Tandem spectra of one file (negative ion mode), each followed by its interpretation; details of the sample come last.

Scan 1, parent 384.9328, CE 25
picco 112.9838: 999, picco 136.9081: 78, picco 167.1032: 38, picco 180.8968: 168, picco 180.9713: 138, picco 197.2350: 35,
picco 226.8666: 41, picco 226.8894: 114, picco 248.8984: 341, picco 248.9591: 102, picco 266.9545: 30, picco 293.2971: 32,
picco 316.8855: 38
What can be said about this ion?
Likely inorganic or metal-containing ion. Eluted at 6.9 min.

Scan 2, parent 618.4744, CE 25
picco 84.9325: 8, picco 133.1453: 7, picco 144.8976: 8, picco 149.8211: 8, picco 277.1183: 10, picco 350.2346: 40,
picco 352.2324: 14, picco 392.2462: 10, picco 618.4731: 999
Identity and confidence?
Ion formula probably C34H68NO6S-. A better scan would help confirm this. Eluted at 6.9 min.

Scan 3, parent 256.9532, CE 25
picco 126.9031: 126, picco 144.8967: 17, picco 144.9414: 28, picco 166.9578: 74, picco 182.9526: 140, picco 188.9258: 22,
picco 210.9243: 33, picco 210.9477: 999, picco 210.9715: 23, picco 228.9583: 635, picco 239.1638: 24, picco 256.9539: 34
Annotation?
Likely inorganic or metal-containing ion. Eluted at 6.9 min.

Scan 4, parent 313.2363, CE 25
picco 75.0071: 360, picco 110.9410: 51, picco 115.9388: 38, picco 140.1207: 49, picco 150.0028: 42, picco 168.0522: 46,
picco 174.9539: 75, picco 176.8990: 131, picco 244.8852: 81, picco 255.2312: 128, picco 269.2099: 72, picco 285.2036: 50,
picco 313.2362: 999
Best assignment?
Ion formula probably C18H33O4-. Eluted at 6.9 min.

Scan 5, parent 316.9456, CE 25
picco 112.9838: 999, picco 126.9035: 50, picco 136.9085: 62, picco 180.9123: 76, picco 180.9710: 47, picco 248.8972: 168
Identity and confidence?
Likely inorganic or metal-containing ion. The spectrum may be mixed. Eluted at 6.9 min.

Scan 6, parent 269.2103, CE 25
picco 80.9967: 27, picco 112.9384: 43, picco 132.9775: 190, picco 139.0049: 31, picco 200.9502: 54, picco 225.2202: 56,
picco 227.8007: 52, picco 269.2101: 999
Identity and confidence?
Ion formula probably C16H29O3-. A better scan would help confirm this. Eluted at 6.9 min.

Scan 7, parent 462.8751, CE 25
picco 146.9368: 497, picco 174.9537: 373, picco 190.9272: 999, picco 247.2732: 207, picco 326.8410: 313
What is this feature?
Likely inorganic or metal-containing ion. Eluted at 6.9 min.

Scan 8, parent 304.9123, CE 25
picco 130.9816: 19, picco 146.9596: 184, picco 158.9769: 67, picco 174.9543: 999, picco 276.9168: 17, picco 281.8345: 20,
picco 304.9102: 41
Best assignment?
Likely inorganic or metal-containing ion. A better scan would help confirm this. Eluted at 6.9 min.

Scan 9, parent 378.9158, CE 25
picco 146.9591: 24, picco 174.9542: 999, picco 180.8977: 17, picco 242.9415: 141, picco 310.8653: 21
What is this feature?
Likely inorganic or metal-containing ion. Eluted at 6.9 min.

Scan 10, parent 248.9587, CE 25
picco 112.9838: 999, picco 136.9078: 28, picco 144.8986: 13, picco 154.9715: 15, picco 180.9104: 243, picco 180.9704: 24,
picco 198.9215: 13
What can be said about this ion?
Ion formula probably C10H2O6P-. Possibly formed in the source. The spectrum may be mixed. Eluted at 6.9 min.

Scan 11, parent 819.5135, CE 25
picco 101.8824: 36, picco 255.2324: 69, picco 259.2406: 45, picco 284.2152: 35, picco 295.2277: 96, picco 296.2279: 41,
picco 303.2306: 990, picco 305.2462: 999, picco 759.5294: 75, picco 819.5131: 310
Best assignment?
Ion formula probably C46H76O10P-. Eluted at 6.9 min.
Fragment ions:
  259.2406 = C19H31-
  303.2306 = C20H31O2-
  305.2462 = C20H33O2-
  819.5131 = C46H76O10P- (precursor)

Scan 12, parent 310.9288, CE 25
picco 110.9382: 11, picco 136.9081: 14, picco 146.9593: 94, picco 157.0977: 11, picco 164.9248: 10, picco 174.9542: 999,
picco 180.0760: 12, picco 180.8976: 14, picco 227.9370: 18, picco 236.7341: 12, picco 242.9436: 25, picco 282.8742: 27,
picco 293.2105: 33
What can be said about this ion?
Likely inorganic or metal-containing ion. Eluted at 6.9 min.

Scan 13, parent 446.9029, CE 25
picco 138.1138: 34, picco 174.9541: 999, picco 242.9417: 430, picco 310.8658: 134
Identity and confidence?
Likely inorganic or metal-containing ion. Eluted at 6.9 min.

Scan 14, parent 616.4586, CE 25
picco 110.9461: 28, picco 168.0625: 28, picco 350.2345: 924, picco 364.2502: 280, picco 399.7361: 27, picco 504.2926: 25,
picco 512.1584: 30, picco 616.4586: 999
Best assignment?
Ion formula probably C34H66NO6S-. Eluted at 6.9 min.
Fragment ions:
  350.2345 = C17H36NO4S-
  364.2502 = C18H38NO4S-
  616.4586 = C34H66NO6S- (precursor)
Candidates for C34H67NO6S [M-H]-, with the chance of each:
  CCCCCCCCCCCCCC=CC(O)C(CS(=O)(=O)O)NC(=O)C(O)CCCCCCCCCCCCCC, p=0.10
  CCCCCCCCC=CCCCCC(O)C(=O)NC(CS(=O)(=O)O)C(O)CCCCCCCCCCCCCCC, p=0.07
  Flavocristamide A, CC(C)CCCCCCCCCC=CC(O)C(CS(=O)(=O)O)NC(=O)CC(O)CCCCCCCCCCCC(C)C, p=0.04
  CC(C)CCCCCCCC=CCCC(O)CC(=O)NC(CS(=O)(=O)O)C(O)CCCCCCCCCCCC(C)C, p=0.03
  none of these, p=0.76

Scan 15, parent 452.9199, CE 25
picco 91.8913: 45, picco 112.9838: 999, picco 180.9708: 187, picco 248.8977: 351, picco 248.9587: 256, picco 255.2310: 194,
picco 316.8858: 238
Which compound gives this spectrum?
Likely inorganic or metal-containing ion. Eluted at 6.9 min.

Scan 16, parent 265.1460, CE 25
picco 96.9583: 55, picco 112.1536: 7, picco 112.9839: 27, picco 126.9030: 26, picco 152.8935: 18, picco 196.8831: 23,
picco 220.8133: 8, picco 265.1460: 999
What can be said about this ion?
Likely inorganic or metal-containing ion. Eluted at 6.9 min.

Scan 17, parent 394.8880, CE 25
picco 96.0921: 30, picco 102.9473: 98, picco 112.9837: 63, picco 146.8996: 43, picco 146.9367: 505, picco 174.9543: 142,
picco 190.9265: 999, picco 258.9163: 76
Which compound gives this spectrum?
Likely inorganic or metal-containing ion. Eluted at 6.9 min.

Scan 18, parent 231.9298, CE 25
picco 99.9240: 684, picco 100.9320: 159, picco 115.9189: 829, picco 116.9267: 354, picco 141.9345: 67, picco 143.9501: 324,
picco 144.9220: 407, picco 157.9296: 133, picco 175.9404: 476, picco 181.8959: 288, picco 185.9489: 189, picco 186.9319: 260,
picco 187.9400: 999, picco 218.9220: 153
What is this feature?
Likely inorganic or metal-containing ion. Eluted at 6.9 min.

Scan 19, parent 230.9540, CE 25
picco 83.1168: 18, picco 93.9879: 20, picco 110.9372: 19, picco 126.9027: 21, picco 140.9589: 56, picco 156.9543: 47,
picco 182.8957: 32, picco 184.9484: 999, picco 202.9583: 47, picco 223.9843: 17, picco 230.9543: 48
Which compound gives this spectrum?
Likely inorganic or metal-containing ion. Eluted at 7.0 min.

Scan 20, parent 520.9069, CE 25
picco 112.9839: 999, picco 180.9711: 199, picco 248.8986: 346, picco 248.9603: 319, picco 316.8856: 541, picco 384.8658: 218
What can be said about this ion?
Likely inorganic or metal-containing ion. Eluted at 7.0 min.

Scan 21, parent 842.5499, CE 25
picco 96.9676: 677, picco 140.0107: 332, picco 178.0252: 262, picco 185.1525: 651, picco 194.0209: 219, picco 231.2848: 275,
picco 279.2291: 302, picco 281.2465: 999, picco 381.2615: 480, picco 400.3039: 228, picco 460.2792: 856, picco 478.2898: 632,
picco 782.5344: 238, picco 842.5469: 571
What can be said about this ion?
Tentatively CCCCCCCCC=CCCCCCCCC(=O)OCC(COP(=O)(O)OCCNC(=O)CCC(=O)O)OC(=O)CCCCCCCC=CCCCCCCCC or a related isomer (C45H82NO11P, [M-H]-). Eluted at 7.0 min.
Fragment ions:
  140.0107 = C2H7NO4P-
  178.0252 = C5H9NO4P-
  185.1525 = C11H21O2-
  194.0209 = C5H9NO5P-
  281.2465 = C18H33O2-
  381.2615 = C22H37O5-
  400.3039 = C22H42NO5-
  460.2792 = C23H43NO6P-
  478.2898 = C23H45NO7P-
  842.5469 = C45H81NO11P- (precursor)
Candidates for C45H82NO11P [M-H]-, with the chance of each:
  CCCCCCCCC=CCCCCCCCC(=O)OCC(COP(=O)(O)OCCNC(=O)CCC(=O)O)OC(=O)CCCCCCCC=CCCCCCCCC, p=0.60
  none of these, p=0.40

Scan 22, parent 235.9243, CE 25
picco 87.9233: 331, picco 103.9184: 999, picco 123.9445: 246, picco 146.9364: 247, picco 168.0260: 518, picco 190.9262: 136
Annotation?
Likely inorganic or metal-containing ion. Eluted at 7.0 min.

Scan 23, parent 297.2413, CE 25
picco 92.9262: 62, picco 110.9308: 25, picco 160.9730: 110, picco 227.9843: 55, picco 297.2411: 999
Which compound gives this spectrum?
Likely inorganic or metal-containing ion. A better scan would help confirm this. Eluted at 7.0 min.

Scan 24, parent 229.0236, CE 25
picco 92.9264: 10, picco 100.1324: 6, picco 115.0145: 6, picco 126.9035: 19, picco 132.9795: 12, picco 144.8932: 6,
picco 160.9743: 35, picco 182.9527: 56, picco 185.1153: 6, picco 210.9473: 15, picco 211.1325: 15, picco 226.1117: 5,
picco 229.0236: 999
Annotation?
Likely inorganic or metal-containing ion. Eluted at 7.0 min.

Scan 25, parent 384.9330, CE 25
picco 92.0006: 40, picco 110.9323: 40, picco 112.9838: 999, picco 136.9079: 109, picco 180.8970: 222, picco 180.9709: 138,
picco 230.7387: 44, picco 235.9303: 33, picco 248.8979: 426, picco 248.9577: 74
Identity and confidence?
Likely inorganic or metal-containing ion. Eluted at 7.0 min.

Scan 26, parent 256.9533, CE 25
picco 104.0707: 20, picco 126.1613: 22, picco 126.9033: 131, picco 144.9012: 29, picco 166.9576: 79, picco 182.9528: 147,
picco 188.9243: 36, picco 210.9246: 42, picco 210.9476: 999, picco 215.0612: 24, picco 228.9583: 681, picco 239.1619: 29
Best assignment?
Likely inorganic or metal-containing ion. Eluted at 7.0 min.

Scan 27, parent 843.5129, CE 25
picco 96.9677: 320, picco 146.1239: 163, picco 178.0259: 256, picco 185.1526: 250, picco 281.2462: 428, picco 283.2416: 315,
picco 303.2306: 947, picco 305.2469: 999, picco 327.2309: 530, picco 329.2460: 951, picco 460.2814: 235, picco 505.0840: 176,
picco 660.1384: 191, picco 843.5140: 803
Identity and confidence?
Ion formula C48H76O10P-; adduct and structure open. Likely class: Glycerophospholipids. A better scan would help confirm this. Eluted at 7.0 min.
Fragment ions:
  178.0259 = C9H6O4-•
  185.1526 = C11H21O2-
  281.2462 = C18H33O2-
  283.2416 = C21H31-
  303.2306 = C20H31O2-
  305.2469 = C20H33O2-
  327.2309 = C22H31O2-
  329.2460 = C22H33O2-
  843.5140 = C48H76O10P- (precursor)

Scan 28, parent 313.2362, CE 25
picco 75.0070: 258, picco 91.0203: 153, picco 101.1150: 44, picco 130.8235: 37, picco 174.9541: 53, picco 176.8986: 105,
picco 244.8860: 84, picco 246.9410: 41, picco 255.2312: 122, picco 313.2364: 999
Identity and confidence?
Ion formula probably C18H33O4-. Eluted at 7.0 min.

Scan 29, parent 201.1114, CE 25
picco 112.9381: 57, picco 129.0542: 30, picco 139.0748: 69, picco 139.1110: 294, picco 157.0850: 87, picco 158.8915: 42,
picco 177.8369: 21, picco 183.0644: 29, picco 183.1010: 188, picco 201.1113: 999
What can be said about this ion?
Ion formula probably C10H17O4-. Eluted at 7.0 min.
Fragment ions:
  129.0542 = C6H9O3- (C4H8O lost)
  139.0748 = C8H11O2- (C2H6O2 lost)
  139.1110 = C9H15O- (CH2O3 lost)
  157.0850 = C8H13O3- (C2H4O lost)
  183.1010 = C10H15O3- (H2O lost)
  201.1113 = C10H17O4- (precursor)

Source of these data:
Mass spectrometer: Thermo Q Exactive Plus Orbitrap
Preparation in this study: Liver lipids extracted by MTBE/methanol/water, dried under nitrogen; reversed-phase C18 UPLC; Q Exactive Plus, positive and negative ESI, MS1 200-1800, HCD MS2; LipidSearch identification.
Sample: method: negative mode, reversed phase C18; run type: pooled QC; material: Liver; chromatography: Reversed phase; ACQUITY UPLC CSH C18 (100 x 2.1mm,1.7um)
Project: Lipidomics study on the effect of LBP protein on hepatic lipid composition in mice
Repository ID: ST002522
